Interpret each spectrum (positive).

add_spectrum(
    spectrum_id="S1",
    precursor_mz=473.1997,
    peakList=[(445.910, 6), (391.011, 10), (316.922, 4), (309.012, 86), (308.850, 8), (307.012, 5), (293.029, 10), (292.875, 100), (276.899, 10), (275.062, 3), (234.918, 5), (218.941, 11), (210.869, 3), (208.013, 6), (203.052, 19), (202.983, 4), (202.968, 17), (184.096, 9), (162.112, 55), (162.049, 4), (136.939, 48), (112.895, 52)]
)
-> Ion formula probably C20H34NaO11+. Another ion of the same compound would help confirm this. Much of the strong signal is not assigned to this ion. Elutes at 0.4 min.

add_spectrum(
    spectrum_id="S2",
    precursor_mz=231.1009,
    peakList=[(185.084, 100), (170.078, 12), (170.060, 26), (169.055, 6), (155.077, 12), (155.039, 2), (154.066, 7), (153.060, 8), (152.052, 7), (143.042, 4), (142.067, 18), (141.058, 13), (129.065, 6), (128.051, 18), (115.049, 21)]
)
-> Ion formula probably C14H15O3+. The call may need more than this one scan. Much of the strong signal is not assigned to this ion. Elutes at 0.4 min.

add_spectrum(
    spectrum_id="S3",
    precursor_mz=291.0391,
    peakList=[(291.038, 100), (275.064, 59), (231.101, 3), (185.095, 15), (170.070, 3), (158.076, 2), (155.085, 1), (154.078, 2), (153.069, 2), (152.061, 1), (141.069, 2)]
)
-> Likely calcium adduct ion: CaC9H15O8+. Estimated probability 0.58. Elutes at 0.4 min.

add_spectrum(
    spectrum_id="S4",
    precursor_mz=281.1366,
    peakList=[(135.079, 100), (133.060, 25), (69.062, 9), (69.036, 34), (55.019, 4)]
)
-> Ion formula probably C15H21O5+. A better scan would help confirm this. Estimated probability 0.82. Elutes at 0.5 min.
Annotated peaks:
m/z 135.079 C9H11O+

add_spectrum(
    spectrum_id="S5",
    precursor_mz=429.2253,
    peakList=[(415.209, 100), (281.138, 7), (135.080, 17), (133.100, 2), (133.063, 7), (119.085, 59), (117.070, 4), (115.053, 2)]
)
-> Ion formula probably C25H33O6+. Estimated probability 0.71. Elutes at 0.7 min.
Ranked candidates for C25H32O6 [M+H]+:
Cc1ccc(C2OC3COC(c4ccc(C(C)C)cc4)OC3C(C(O)CO)O2)cc1C (9%)
Cc1ccc(C2OCC3OC(c4ccc(C(C)C)cc4)OC(C(O)CO)C3O2)cc1C (5%)
other (86%)
Annotated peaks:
m/z 119.085 C9H11+
m/z 133.063 C9H9O+
m/z 135.080 C9H11O+
m/z 281.138 C15H21O5+
m/z 415.209 C24H31O6+

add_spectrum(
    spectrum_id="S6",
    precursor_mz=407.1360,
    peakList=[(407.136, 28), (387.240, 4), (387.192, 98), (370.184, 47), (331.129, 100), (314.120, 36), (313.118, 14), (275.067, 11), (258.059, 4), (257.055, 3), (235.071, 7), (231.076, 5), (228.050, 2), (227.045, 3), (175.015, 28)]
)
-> Ion formula probably C21H24KN2O4+. Another ion of the same compound would help confirm this. Elutes at 0.8 min.

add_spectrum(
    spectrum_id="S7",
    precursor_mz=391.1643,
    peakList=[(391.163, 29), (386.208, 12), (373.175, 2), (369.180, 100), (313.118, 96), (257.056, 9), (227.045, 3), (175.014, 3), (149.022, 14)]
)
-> Ion formula probably C21H24N2NaO4+. Another ion of the same compound would help confirm this. Elutes at 0.9 min.

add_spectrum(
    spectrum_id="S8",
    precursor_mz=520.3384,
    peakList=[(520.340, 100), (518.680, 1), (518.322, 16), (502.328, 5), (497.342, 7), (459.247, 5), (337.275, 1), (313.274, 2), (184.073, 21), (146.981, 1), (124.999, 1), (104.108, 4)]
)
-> A weak lead: LPC 18:2, C26H50NO7P, [M+H]+. Elutes at 1.5 min.

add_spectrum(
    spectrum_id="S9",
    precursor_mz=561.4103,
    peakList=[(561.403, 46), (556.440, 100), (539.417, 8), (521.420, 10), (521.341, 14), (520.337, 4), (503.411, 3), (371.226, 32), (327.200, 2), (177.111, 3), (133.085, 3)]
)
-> Ion formula probably C32H58NaO6+. Another ion of the same compound would help confirm this. Much of the strong signal is not assigned to this ion. Elutes at 1.5 min.

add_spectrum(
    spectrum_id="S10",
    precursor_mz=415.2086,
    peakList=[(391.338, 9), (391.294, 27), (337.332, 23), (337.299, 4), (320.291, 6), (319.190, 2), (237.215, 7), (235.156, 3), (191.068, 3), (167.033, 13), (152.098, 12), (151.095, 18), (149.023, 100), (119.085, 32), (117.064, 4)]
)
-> Ion formula probably C22H32NaO6+. Estimated probability 0.74. Elutes at 1.9 min.
Annotated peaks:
m/z 119.085 C9H11+
m/z 149.023 C8H5O3+
m/z 151.095 C6H15O4+
m/z 167.033 C8H7O4+

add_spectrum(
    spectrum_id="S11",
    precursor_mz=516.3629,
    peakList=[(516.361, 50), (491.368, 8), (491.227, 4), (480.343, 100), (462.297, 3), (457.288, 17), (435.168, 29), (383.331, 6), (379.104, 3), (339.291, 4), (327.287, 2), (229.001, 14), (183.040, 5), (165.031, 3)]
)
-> Mass differences fit 2 H2O to 480.343, C3H9N to 457.288. Elutes at 2.0 min.

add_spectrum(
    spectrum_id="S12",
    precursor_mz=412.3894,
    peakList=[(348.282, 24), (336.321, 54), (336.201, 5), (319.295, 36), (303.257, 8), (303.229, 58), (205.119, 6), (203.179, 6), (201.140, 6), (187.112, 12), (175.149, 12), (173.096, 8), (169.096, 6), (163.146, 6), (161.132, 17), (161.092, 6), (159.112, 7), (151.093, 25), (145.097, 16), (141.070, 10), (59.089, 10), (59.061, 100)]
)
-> Fragments with one fitting formula: 161.132 C12H17+, 141.070 C11H9+, 59.061 C2H7N2+. Elutes at 2.0 min.

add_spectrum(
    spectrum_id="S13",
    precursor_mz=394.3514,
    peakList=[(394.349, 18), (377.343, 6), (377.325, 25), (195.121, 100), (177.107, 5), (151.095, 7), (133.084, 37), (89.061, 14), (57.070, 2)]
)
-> Ion formula probably C21H48NO5+. A better scan would help confirm this. Estimated probability 0.65. Elutes at 2.1 min.
Ranked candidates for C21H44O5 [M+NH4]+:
2-[2-[2-(2-tridecoxyethoxy)ethoxy]ethoxy]ethanol, CCCCCCCCCCCCCOCCOCCOCCOCCO (11%)
other (89%)
Annotated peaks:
m/z 195.121 C8H19O5+
m/z 377.325 C21H45O5+
m/z 394.349 C21H48NO5+ precursor

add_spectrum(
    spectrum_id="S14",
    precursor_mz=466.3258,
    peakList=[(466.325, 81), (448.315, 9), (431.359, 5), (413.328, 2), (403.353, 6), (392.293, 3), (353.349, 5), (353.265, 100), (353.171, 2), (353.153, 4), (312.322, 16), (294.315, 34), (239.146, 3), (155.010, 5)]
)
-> Ion formula probably C23H49NO6P+. A better scan would help confirm this. Elutes at 2.9 min.

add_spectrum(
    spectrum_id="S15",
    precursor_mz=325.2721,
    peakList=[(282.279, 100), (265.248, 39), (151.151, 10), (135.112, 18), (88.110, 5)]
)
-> Ion formula probably C20H37O3+. Possibly formed in the source. Much of the strong signal is not assigned to this ion. Elutes at 2.9 min.

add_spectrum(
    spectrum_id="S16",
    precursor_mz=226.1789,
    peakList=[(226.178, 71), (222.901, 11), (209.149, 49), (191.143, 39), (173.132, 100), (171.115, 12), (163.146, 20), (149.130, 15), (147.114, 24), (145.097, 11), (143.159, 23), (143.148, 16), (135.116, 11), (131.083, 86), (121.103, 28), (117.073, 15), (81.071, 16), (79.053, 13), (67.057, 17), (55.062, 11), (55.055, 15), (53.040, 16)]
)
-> Composition C13H24NO2+; not identified further. A better scan would help confirm this. Much of the strong signal is not assigned to this ion. Elutes at 3.1 min.

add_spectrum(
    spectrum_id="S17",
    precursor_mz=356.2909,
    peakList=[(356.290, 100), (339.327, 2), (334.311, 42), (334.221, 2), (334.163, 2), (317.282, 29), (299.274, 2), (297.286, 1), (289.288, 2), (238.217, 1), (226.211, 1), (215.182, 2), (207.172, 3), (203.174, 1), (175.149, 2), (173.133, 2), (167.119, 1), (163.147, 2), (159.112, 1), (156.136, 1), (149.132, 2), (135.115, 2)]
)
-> Composition C22H39NNaO+; not identified further. Another ion of the same compound would help confirm this. Elutes at 3.3 min.

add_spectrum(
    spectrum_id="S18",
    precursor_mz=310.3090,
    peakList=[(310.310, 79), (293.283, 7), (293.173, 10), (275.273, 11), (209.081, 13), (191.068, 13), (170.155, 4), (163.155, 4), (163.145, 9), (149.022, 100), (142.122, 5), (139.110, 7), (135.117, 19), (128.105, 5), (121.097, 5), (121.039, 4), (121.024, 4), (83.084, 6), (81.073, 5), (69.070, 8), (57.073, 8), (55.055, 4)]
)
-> Ion formula probably C20H40NO+. A better scan would help confirm this. Much of the strong signal is not assigned to this ion. Elutes at 3.7 min.

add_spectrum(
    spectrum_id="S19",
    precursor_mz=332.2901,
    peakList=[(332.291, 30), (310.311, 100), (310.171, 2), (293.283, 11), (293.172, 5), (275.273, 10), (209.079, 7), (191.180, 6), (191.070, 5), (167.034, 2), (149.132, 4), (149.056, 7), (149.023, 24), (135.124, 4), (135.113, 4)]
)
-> Ion formula probably C20H39NNaO+. Much of the strong signal is not assigned to this ion. Elutes at 3.7 min.

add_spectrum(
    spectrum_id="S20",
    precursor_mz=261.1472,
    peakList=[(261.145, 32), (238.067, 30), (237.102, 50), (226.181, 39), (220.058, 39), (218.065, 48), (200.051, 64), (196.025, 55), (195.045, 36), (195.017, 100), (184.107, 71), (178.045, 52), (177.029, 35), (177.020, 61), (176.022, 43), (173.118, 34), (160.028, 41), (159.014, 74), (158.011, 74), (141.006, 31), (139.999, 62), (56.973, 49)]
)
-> Ion formula probably C16H21O3+. A better scan would help confirm this. Much of the strong signal is not assigned to this ion. Elutes at 4.0 min.

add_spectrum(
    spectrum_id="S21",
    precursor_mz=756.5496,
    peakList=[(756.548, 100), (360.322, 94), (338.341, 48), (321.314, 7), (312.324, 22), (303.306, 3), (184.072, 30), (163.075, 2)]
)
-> Ion formula probably C42H79NO8P+. A better scan would help confirm this. Estimated probability 0.77. Elutes at 4.5 min.
Annotated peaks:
m/z 184.072 C5H15NO4P+
m/z 312.324 C20H42NO+
m/z 321.314 C22H41O+
m/z 338.341 C22H44NO+
m/z 756.548 C42H79NO8P+ precursor

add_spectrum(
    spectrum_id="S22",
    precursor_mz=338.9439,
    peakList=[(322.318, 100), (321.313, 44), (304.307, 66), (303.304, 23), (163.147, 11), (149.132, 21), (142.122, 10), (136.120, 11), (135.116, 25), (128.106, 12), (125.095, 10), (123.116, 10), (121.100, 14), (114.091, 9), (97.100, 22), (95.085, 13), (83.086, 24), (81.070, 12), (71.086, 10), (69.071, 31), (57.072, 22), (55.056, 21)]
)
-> Fragments with one fitting formula: 135.116 C10H15+, 123.116 C9H15+, 121.100 C9H13+, 114.091 C6H12NO+, 97.100 C7H13+, 95.085 C7H11+, 83.086 C6H11+, 81.070 C6H9+, 71.086 C5H11+. Elutes at 4.6 min.

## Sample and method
Sample origin: Homo sapiens
Sample: material: plasma
Study: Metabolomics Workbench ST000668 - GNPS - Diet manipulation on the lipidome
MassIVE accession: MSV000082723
